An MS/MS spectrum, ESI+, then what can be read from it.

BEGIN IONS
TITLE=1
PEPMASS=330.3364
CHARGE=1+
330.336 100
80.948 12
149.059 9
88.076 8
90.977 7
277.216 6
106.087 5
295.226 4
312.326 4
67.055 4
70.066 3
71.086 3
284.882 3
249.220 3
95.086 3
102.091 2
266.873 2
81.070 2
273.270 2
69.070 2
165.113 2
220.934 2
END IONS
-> The ion is C20H44NO2+. It comes off at 5.4 min.

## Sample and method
Source: Homo sapiens
Instrument: Q Exactive
Study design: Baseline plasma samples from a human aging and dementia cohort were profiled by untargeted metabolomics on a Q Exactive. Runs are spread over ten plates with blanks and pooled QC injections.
This injection: material: blood plasma
Study: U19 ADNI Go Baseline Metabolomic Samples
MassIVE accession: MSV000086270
